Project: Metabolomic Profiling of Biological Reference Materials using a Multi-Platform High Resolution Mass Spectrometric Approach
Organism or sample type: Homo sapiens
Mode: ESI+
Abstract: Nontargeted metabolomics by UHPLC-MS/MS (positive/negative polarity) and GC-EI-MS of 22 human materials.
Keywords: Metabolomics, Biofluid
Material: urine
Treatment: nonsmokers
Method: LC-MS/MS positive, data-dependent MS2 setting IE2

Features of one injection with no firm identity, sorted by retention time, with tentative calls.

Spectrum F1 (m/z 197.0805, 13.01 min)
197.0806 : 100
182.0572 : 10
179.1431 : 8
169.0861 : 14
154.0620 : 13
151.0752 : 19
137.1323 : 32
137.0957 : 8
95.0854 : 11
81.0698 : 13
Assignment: C10H13O4+; most likely C10H12O4 as [M+H]+. No structure assigned. Estimated probability 0.89.
Peak formulas, by exact mass: m/z 81.0698 C6H9+; m/z 95.0854 C7H11+; m/z 151.0752 C9H11O2+; m/z 154.0620 C8H10O3+•; m/z 169.0861 C9H13O3+; m/z 182.0572 C9H10O4+•; m/z 197.0806 C10H13O4+ (precursor)

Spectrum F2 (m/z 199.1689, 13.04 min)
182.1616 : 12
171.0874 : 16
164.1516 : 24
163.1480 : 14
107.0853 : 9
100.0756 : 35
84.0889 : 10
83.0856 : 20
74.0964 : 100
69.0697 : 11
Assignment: Neutral losses: 2 H2O to 163.1480. Fragments with one fitting formula: 83.0856 C6H11+, 69.0697 C5H9+.

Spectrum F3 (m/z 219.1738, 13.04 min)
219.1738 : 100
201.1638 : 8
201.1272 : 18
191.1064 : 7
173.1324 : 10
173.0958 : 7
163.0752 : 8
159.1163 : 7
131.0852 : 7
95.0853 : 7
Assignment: The ion is C15H23O+. Estimated probability 1.00.
Ranked candidates for C15H22O [M+H]+: Nootkatone, C=C(C)C1CCC2=CC(=O)CC(C)C2(C)C1 (7%); Rotundone, C=C(C)C1CCC(C)C2=C(C1)C(C)CC2=O (3%); not listed (90%)
Peak formulas, by exact mass: m/z 95.0853 C7H11+; m/z 131.0852 C10H11+; m/z 159.1163 C12H15+; m/z 173.1324 C13H17+; m/z 201.1638 C15H21+; m/z 219.1738 C15H23O+ (precursor)

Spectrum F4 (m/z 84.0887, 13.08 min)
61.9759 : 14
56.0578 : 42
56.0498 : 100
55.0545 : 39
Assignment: The ion is C6H11+. The selected precursor is its M+1 isotope peak.

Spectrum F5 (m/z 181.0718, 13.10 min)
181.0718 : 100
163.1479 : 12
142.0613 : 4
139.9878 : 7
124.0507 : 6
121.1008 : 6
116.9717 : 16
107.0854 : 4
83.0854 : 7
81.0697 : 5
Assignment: Best ion formula, uncertain: C7H9N4O2+. This spectrum alone may not be enough to confirm it.

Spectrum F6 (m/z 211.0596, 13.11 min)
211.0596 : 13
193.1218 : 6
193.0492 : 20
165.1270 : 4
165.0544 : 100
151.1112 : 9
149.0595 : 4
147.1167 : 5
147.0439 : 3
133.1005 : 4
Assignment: C10H11O5+; most likely C10H10O5 as [M+H]+. No structure assigned. Estimated probability 0.86.
Peak formulas, by exact mass: m/z 165.0544 C9H9O3+; m/z 193.0492 C10H9O4+; m/z 211.0596 C10H11O5+ (precursor)

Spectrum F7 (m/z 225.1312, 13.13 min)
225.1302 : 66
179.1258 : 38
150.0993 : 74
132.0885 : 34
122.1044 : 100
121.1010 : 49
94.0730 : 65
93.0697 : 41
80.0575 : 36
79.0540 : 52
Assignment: The ion is C12H18NO3+. The selected precursor is its M+1 isotope peak.

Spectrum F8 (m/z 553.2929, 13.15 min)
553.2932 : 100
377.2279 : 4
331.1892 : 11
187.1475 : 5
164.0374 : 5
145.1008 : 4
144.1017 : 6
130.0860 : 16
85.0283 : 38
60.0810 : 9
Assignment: Candidate ion formulas, none certain: C28H45N2O7S+, score 0.64. Assuming C28H45N2O7S+: main product ions: 331.1892 C20H27O4+, 187.1475 C14H19+, 164.0374 C5H10NO3S+, 145.1008 C11H13+, 144.1017 C7H14NO2+, 130.0860 C6H12NO2+, 85.0283 C4H5O2+, 60.0810 C3H10N+.

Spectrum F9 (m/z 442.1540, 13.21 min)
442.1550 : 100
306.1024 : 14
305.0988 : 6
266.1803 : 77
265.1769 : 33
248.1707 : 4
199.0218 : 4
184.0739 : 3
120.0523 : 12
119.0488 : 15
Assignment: Best ion formula, uncertain: C22H26NaO8+. The selected precursor is its M+1 isotope peak.

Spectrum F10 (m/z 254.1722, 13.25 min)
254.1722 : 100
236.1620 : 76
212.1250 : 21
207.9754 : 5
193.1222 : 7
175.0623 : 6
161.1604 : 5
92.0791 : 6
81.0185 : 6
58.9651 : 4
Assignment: Best ion formula, uncertain: C12H25NNaO3+. Estimated probability 0.74.
Peak formulas, by exact mass: m/z 212.1250 C9H19NNaO3+; m/z 236.1620 C12H23NNaO2+; m/z 254.1722 C12H25NNaO3+ (precursor)

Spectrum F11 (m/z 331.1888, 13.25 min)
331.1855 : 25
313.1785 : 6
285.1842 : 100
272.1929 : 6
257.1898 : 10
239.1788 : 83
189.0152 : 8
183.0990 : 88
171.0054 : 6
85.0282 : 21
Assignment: Best ion formula, uncertain: C20H27O4+. Estimated probability 0.75.
Peak formulas, by exact mass: m/z 85.0282 C4H5O2+; m/z 239.1788 C18H23+; m/z 257.1898 C18H25O+; m/z 285.1842 C19H25O2+; m/z 313.1785 C20H25O3+

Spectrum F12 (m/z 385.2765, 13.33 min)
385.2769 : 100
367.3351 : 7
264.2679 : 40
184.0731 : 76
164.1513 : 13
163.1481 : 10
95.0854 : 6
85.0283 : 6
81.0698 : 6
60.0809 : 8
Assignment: Fragments with one fitting formula: 163.1481 C12H19+, 95.0854 C7H11+, 85.0283 C4H5O2+, 81.0698 C6H9+, 60.0809 C3H10N+.

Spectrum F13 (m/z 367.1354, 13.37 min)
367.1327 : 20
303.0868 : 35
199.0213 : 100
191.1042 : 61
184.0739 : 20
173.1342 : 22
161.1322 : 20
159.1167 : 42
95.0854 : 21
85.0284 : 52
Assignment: Best ion formula, uncertain: C16H24NaO8+. Estimated probability 0.82.
Peak formulas, by exact mass: m/z 85.0284 C4H5O2+; m/z 95.0854 C7H11+; m/z 159.1167 C12H15+; m/z 161.1322 C12H17+; m/z 191.1042 C10H16NaO2+; m/z 199.0213 C6H8NaO6+; m/z 367.1327 C16H24NaO8+ (precursor)

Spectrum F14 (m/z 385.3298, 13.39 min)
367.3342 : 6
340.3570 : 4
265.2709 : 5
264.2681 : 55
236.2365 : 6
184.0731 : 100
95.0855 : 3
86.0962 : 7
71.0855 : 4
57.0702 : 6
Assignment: Fragments with one fitting formula: 86.0962 C5H12N+, 57.0702 C4H9+.

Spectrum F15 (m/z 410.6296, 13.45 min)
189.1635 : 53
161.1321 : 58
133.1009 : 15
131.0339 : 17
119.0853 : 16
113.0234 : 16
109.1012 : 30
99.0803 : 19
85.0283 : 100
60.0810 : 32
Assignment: Fragments with one fitting formula: 161.1321 C12H17+, 133.1009 C10H13+, 131.0339 C5H7O4+, 119.0853 C9H11+, 113.0234 C5H5O3+, 109.1012 C8H13+, 99.0803 C6H11O+, 85.0283 C4H5O2+, 60.0810 C3H10N+. Often a marker: 85.0283 (the acylcarnitine marker); isomers are possible.
